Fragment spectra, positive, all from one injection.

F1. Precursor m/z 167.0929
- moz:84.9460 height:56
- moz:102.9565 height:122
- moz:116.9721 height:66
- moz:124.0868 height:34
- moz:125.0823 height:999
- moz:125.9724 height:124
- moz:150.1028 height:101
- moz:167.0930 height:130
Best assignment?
Tentative composition C7H11N4O+. This spectrum alone may not be enough to confirm it. (p = 0.68). Elutes at 503 s.
Peak formulas, by exact mass: 125.0823 = C5H9N4+ (loss of C2H2O); 167.0930 = precursor

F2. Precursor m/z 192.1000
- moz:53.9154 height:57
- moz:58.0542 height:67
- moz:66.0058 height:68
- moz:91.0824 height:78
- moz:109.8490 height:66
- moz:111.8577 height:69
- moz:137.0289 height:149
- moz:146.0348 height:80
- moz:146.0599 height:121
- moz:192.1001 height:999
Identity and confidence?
Tentative composition C9H15NNaO2+. This ion alone may not settle the call. Elutes at 42 s.

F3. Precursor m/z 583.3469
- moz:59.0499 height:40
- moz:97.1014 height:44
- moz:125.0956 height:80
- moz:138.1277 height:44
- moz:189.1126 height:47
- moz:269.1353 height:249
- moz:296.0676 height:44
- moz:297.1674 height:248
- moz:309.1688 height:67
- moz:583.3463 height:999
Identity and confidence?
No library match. Formula: undetermined. Small ions: 138.1277 C9H16N+, 97.1014 C7H13+. Elutes at 317 s.

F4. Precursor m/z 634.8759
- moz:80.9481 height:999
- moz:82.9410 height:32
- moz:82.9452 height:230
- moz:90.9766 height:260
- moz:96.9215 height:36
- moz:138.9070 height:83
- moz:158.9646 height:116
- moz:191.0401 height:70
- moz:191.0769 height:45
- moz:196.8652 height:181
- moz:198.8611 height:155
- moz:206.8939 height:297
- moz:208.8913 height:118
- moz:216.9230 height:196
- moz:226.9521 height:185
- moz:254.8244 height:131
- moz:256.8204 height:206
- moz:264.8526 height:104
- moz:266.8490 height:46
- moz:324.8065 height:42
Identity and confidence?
Likely inorganic or metal-containing ion. (p = 0.80). Elutes at 15 s.

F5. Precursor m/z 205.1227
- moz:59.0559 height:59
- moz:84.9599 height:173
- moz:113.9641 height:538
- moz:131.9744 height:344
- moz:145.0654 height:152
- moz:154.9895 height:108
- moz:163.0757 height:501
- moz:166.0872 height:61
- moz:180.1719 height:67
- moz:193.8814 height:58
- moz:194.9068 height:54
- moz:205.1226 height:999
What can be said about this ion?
Tentative composition C13H17O2+. This spectrum alone may not be enough to confirm it. Elutes at 265 s.

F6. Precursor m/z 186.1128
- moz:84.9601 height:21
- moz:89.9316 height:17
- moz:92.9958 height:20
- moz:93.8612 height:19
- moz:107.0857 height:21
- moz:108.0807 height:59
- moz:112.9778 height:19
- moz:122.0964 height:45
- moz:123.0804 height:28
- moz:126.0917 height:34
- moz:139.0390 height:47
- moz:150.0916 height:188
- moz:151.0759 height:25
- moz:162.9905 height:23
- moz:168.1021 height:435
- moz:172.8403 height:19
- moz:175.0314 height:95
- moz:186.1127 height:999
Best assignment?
C9H16NO3+; most likely C9H15NO3 as [M+H]+. No structure assigned. (p = 0.89). Elutes at 28 s.
Peak formulas, by exact mass: 107.0857 = C8H11+ (loss of CH5NO3); 108.0807 = C7H10N+ (loss of C2H6O3); 122.0964 = C8H12N+ (loss of CH2O2 + H2O); 123.0804 = C8H11O+ (loss of CH5NO2); 126.0917 = C7H12NO+ (loss of C2H4O2); 150.0916 = C9H12NO+ (loss of 2 H2O); 151.0759 = C9H11O2+ (loss of H2O + NH3); 168.1021 = C9H14NO2+ (loss of H2O); 186.1127 = precursor
Structure candidates for C9H15NO3 [M+H]+, most likely first: Ecgonine, CN1C2CCC1C(C(=O)O)C(O)C2, p=0.18; CC1(O)CCC(=O)N2C(O)CCC21, p=0.11; prima-1, O=C1C2CCN(CC2)C1(CO)CO, p=0.10; CC1(O)CN2CCCC2C1C(=O)O, p=0.06; none of these, p=0.55

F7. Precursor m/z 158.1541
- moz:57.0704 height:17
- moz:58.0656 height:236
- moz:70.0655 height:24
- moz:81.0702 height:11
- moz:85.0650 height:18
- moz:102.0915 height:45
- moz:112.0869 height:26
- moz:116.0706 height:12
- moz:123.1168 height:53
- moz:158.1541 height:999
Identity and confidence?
[M+H]+ of C9H19NO, probably 2,2,6,6-Tetramethyl-4-piperidinol, CC1(C)CC(O)CC(C)(C)N1. (p = 0.76). Elutes at 19 s.
Peak formulas, by exact mass: 57.0704 = C4H9+ (loss of C5H11NO); 58.0656 = C3H8N+ (loss of C6H12O); 70.0655 = C4H8N+ (loss of C5H12O); 81.0702 = C6H9+ (loss of C3H11NO); 85.0650 = C5H9O+ (loss of C4H11N); 102.0915 = C5H12NO+ (loss of C4H8); 123.1168 = C9H15+ (loss of H2O + NH3); 158.1541 = precursor
Structure candidates for C9H19NO [M+H]+, most likely first: 2,2,6,6-Tetramethyl-4-piperidinol, CC1(C)CC(O)CC(C)(C)N1, p=0.76; none of these, p=0.24

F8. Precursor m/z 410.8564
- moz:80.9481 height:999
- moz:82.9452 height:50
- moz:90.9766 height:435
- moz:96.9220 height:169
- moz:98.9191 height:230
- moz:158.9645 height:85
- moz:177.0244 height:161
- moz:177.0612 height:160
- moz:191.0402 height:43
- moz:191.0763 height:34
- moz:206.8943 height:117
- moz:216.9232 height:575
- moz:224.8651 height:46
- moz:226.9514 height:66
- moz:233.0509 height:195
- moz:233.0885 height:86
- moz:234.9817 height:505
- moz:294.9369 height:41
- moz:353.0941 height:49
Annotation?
Likely inorganic or metal-containing ion. (p = 0.80). Elutes at 17 s.

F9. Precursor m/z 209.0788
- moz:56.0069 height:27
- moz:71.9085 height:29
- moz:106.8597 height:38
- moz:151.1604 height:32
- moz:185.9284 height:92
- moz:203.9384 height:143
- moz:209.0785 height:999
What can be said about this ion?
Ion formula C9H14NaO4+; adduct and structure open. This ion alone may not settle the call. Elutes at 121 s.

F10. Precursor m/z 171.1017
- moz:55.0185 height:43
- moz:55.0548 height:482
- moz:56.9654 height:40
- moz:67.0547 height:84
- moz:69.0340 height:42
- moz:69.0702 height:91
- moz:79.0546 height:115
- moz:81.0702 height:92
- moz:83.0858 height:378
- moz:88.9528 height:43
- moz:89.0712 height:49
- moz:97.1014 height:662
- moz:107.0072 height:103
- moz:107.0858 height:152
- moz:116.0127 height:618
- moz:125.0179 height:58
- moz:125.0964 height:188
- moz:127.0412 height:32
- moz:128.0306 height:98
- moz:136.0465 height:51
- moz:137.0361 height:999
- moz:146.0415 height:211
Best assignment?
Ion formula C9H15O3+; adduct and structure open. (p = 1.00). Elutes at 231 s.
Peak formulas, by exact mass: 55.0185 = C3H3O+ (loss of C6H12O2); 55.0548 = C4H7+ (loss of C5H8O3); 67.0547 = C5H7+ (loss of C4H8O3); 69.0340 = C4H5O+ (loss of C5H10O2); 69.0702 = C5H9+ (loss of C4H6O3); 79.0546 = C6H7+ (loss of C3H8O3); 81.0702 = C6H9+ (loss of C3H6O3); 83.0858 = C6H11+ (loss of C3H4O3); 97.1014 = C7H13+ (loss of C2H2O3); 107.0858 = C8H11+ (loss of CH2O2 + H2O); 125.0964 = C8H13O+ (loss of CH2O2)
Structure candidates, most likely first: Azelaic acid, O=C(O)CCCCCCCC(=O)O as [M+H-H2O]+, p=0.09; 4-butyloxane-2,6-dione, CCCCC1CC(=O)OC(=O)C1 as [M+H]+, p=0.04; none of these, p=0.87

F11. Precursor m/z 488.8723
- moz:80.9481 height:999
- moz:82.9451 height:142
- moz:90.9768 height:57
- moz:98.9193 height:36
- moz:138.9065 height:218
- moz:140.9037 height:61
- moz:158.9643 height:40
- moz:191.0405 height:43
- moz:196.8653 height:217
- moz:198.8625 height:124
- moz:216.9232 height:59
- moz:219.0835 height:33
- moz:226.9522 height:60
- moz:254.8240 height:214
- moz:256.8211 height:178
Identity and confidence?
Likely inorganic or metal-containing ion. (p = 0.80). Elutes at 16 s.

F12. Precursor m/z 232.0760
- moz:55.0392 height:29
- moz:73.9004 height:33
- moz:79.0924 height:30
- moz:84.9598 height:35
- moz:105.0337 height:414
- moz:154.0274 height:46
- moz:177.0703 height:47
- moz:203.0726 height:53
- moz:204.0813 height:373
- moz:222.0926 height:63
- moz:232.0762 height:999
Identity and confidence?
[M+H-H2O]+ of C16H11NO2, probably 2-Cyano-3,3-diphenylacrylic acid, N#CC(C(=O)O)=C(c1ccccc1)c1ccccc1. Class: Benzene and substituted derivatives. (p = 0.79). Elutes at 244 s.
Peak formulas, by exact mass: 105.0337 = C7H5O+ (loss of C9H5N); 177.0703 = C14H9+ (loss of C2HNO); 203.0726 = C15H9N+•; 204.0813 = C15H10N+ (loss of CO); 232.0762 = precursor
Structure candidates for C16H11NO2 [M+H-H2O]+, most likely first: 2-Cyano-3,3-diphenylacrylic acid, N#CC(C(=O)O)=C(c1ccccc1)c1ccccc1, p=0.79; none of these, p=0.21

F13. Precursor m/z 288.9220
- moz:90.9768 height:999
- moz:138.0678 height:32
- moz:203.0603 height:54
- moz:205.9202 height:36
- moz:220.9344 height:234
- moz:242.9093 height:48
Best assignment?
Likely inorganic or metal-containing ion. (p = 0.80). Elutes at 275 s.

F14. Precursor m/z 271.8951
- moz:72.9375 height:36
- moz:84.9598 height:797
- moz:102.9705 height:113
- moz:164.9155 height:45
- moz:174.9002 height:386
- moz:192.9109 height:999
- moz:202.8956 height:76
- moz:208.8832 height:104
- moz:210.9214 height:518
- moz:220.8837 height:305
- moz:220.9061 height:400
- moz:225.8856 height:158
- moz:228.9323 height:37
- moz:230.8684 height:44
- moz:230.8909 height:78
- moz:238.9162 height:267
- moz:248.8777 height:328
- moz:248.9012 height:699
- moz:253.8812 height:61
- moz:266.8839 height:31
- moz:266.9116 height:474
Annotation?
Likely inorganic or metal-containing ion. (p = 0.80). Elutes at 624 s.

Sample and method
Species: Homo sapiens
Acquired on: Q Exactive
Material: blood serum
Treatment: Rox diet
Clinical group: rheumatoid arthritis
Time: day 0 of diet
Data set: Pilot Data - Human Rheumatoid arthritis
